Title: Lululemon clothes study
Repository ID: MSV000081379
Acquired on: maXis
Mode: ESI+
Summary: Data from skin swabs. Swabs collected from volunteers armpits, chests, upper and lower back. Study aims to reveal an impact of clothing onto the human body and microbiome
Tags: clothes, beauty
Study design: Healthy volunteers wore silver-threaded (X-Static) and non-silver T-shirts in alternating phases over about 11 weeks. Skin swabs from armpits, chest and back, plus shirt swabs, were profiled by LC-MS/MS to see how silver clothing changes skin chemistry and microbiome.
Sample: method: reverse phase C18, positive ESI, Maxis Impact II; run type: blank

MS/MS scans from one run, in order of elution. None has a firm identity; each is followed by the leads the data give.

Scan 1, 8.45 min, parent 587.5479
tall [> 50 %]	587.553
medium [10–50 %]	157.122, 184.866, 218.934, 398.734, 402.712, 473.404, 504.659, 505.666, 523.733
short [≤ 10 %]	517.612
The ion is C36H72N2NaO2+. Another ion of the same compound would help confirm this.

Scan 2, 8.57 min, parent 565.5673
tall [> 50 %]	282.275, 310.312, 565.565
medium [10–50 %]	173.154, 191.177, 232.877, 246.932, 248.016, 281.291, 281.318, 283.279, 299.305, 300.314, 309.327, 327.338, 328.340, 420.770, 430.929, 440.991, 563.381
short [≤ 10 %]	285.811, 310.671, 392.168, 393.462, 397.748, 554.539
Best ion formula, uncertain: C36H73N2O2+.

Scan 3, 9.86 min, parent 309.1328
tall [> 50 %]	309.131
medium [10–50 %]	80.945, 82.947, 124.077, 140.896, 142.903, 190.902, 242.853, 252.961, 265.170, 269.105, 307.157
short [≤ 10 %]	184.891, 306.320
Best ion formula, uncertain: C14H22NaO6+. Another ion of the same compound would help confirm this. Some main peaks are unassigned, so the spectrum may be mixed.

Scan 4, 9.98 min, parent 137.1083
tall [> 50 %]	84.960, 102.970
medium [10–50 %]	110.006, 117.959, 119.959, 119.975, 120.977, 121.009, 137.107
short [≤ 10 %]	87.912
Best ion formula, uncertain: C8H13N2+. A better scan would help confirm this. Some main peaks are unassigned, so the spectrum may be mixed.
